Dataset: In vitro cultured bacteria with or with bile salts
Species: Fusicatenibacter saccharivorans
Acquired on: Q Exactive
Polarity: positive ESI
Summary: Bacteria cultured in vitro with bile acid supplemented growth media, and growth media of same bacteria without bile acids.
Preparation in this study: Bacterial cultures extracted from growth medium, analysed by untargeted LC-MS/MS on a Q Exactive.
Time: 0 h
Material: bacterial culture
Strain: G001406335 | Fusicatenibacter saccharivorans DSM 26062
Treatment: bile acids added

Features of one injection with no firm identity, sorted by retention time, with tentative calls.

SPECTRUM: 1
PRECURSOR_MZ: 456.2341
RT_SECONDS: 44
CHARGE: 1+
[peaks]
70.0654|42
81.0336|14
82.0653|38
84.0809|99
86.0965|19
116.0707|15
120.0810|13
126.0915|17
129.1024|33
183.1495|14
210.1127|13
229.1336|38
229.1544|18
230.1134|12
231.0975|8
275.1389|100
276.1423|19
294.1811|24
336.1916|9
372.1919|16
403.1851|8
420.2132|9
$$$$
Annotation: Ion formula probably C21H34N3O8+.
Peak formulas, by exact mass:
m/z 70.0654 C4H8N+
m/z 81.0336 C5H5O+
m/z 82.0653 C5H8N+
m/z 84.0809 C5H10N+
m/z 86.0965 C5H12N+
m/z 116.0707 C5H10NO2+
m/z 120.0810 C8H10N+
m/z 126.0915 C7H12NO+
m/z 129.1024 C6H13N2O+
m/z 183.1495 C10H19N2O+
m/z 210.1127 C11H16NO3+
m/z 229.1336 C14H17N2O+
m/z 229.1544 C11H21N2O3+
m/z 230.1134 C9H16N3O4+
m/z 231.0975 C9H15N2O5+
m/z 275.1389 C15H19N2O3+ loss of C6H15NO5
m/z 294.1811 C15H24N3O3+ loss of C6H10O5
m/z 336.1916 C17H26N3O4+ loss of C4H8O4
m/z 372.1919 C20H26N3O4+ loss of CH8O4
m/z 420.2132 C21H30N3O6+ loss of 2 H2O

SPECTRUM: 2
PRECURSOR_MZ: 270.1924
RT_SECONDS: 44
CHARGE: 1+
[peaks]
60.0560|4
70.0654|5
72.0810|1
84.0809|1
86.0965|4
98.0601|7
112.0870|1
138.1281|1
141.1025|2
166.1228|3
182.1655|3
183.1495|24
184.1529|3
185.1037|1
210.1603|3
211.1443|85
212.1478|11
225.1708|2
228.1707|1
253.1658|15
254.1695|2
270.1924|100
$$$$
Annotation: Tentatively cyclo(L-Leu-Arg), CC(C)CC1NC(=O)C(CCCNC(=N)N)NC1=O or a related isomer (C12H23N5O2, [M+H]+). Likely class: Carboxylic acids and derivatives.
Ranked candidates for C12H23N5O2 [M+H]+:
cyclo(L-Leu-Arg), CC(C)CC1NC(=O)C(CCCNC(=N)N)NC1=O, p=0.36
CCC(C)C1NC(=O)C(CCCNC(=N)N)NC1=O (in silico), p=0.08
something else, p=0.56
Peak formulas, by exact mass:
m/z 70.0654 C4H8N+
m/z 86.0965 C5H12N+ loss of C7H12N4O2
m/z 98.0601 C5H8NO+ loss of C7H16N4O
m/z 183.1495 C10H19N2O+ loss of C2H5N3O
m/z 211.1443 C11H19N2O2+ loss of CH5N3
m/z 253.1658 C12H21N4O2+ loss of NH3
m/z 270.1924 C12H24N5O2+ (precursor)

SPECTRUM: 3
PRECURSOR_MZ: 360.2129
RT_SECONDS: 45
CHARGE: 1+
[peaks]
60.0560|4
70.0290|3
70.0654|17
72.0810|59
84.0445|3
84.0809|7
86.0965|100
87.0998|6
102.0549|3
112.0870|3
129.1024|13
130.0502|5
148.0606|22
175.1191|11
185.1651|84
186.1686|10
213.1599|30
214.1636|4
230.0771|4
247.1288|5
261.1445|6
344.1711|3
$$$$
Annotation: Tentatively Ile-Val-Glu, CCC(C)C(N)C(=O)NC(C(=O)NC(CCC(=O)O)C(=O)O)C(C)C or a related isomer (C16H29N3O6, [M+H]+). Likely class: Polypeptides.
Ranked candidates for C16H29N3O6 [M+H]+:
Leu-Val-Glu, CC(C)CC(N)C(=O)NC(C(=O)NC(CCC(=O)O)C(=O)O)C(C)C, p=0.18
Ile-Val-Glu, CCC(C)C(N)C(=O)NC(C(=O)NC(CCC(=O)O)C(=O)O)C(C)C, p=0.09
Val-Leu-Glu, CC(C)CC(NC(=O)C(N)C(C)C)C(=O)NC(CCC(=O)O)C(=O)O, p=0.04
something else, p=0.69
Peak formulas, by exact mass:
m/z 70.0654 C4H8N+
m/z 72.0810 C4H10N+
m/z 84.0809 C5H10N+
m/z 86.0965 C5H12N+
m/z 129.1024 C6H13N2O+
m/z 130.0502 C5H8NO3+
m/z 148.0606 C5H10NO4+
m/z 185.1651 C10H21N2O+ loss of C6H9NO5
m/z 213.1599 C11H21N2O2+ loss of C5H9NO4
m/z 230.0771 C8H12N3O5+ loss of C8H18O
m/z 247.1288 C10H19N2O5+ loss of C6H11NO
m/z 261.1445 C11H21N2O5+ loss of C5H9NO

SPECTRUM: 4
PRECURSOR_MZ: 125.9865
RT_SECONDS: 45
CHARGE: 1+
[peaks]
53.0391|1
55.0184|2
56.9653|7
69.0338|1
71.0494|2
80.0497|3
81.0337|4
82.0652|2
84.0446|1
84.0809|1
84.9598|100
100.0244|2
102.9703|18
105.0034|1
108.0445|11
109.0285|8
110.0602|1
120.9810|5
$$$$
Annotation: Probably not a sample metabolite as such: calcium adduct ion, CaC3H4NO2+.

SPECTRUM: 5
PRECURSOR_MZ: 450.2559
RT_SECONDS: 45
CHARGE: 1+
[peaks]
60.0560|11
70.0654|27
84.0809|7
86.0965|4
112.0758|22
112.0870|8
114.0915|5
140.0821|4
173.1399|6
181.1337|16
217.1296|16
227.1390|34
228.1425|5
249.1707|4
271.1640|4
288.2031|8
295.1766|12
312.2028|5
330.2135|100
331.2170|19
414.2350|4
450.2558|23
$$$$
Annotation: Ion formula probably C18H36N5O8+.
Peak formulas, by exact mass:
m/z 70.0654 C4H8N+
m/z 84.0809 C5H10N+
m/z 86.0965 C5H12N+
m/z 112.0758 C6H10NO+
m/z 112.0870 C5H10N3+
m/z 114.0915 C6H12NO+
m/z 140.0821 C6H10N3O+
m/z 173.1399 C7H17N4O+
m/z 181.1337 C10H17N2O+
m/z 217.1296 C8H17N4O3+
m/z 227.1390 C11H19N2O3+
m/z 288.2031 C12H26N5O3+ loss of C6H10O5
m/z 330.2135 C14H28N5O4+ loss of C4H8O4
m/z 414.2350 C18H32N5O6+ loss of 2 H2O
m/z 450.2558 C18H36N5O8+ (precursor)

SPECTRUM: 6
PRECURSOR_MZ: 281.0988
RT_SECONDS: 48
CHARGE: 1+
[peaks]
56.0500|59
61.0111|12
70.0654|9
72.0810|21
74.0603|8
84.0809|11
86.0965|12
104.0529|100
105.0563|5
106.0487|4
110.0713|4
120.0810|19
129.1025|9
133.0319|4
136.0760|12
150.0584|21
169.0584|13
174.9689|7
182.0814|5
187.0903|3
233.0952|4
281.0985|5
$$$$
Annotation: Likely H-met-met-oh, CSCCC(N)C(=O)NC(CCSC)C(=O)O or a close isomer (C10H20N2O3S2, [M+H]+). Likely class: Carboxylic acids and derivatives.
Ranked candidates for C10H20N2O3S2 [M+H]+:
H-met-met-oh, CSCCC(N)C(=O)NC(CCSC)C(=O)O, p=0.76
something else, p=0.24
Peak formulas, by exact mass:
m/z 56.0500 C3H6N+
m/z 61.0111 C2H5S+
m/z 70.0654 C4H8N+
m/z 72.0810 C4H10N+
m/z 74.0603 C3H8NO+
m/z 84.0809 C5H10N+ loss of C5H11NO3S2
m/z 86.0965 C5H12N+ loss of C5H9NO3S2
m/z 104.0529 C4H10NS+ loss of C6H11NO3S
m/z 120.0810 C8H10N+ loss of C2H11NO3S2
m/z 129.1025 C6H13N2O+ loss of C4H8O2S2
m/z 133.0319 C5H9O2S+ loss of C5H12N2OS
m/z 136.0760 C8H10NO+ loss of C2H11NO2S2
m/z 150.0584 C5H12NO2S+ loss of C5H9NOS
m/z 233.0952 C9H17N2O3S+ loss of CH4S
m/z 281.0985 C10H21N2O3S2+ (precursor)

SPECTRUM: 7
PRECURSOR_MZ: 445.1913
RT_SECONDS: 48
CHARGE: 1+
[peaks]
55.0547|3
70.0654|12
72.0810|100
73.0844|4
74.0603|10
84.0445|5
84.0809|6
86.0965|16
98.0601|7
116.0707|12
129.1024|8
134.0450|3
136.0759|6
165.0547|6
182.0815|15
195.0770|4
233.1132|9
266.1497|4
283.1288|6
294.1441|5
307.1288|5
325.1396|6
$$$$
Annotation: Ion C18H29N4O9+, likely [M+H]+ of C18H28N4O9; structure open. This scan alone may not settle the call.
Peak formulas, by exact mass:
m/z 70.0654 C4H8N+
m/z 72.0810 C4H10N+
m/z 74.0603 C3H8NO+
m/z 84.0445 C4H6NO+
m/z 84.0809 C5H10N+
m/z 86.0965 C5H12N+
m/z 98.0601 C5H8NO+
m/z 116.0707 C5H10NO2+
m/z 129.1024 C6H13N2O+
m/z 136.0759 C8H10NO+
m/z 165.0547 C9H9O3+
m/z 182.0815 C9H12NO3+
m/z 195.0770 C9H11N2O3+
m/z 233.1132 C9H17N2O5+
m/z 266.1497 C13H20N3O3+ loss of C5H9NO6
m/z 283.1288 C13H19N2O5+ loss of C5H10N2O4
m/z 294.1441 C14H20N3O4+ loss of C4H9NO5
m/z 307.1288 C15H19N2O5+ loss of C3H10N2O4
m/z 325.1396 C15H21N2O6+ loss of C3H8N2O3

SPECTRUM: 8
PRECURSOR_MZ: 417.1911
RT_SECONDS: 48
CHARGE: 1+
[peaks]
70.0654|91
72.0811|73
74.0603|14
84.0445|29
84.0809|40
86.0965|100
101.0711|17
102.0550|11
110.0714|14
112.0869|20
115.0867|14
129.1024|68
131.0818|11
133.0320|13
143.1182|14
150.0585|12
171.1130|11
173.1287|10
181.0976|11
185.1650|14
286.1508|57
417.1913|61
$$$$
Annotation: Low-mass fragments fit 173.1287 C8H17N2O2+, 171.1130 C8H15N2O2+, 143.1182 C7H15N2O+, 131.0818 C5H11N2O2+, 129.1024 C6H13N2O+, 115.0867 C5H11N2O+, 112.0869 C5H10N3+, 110.0714 C5H8N3+, 102.0550 C4H8NO2+, 101.0711 C4H9N2O+, 86.0965 C5H12N+, 84.0809 C5H10N+, 84.0445 C4H6NO+, 74.0603 C3H8NO+, 72.0811 C4H10N+, 70.0654 C4H8N+. Often a marker: 86.0965 (leucine or isoleucine immonium), 84.0809 (lysine or pipecolate immonium), 84.0445 (glutamate or glutamine fragment); isomers are possible. Candidate ion formulas, none certain: C16H29N6O5S+, score 0.22.
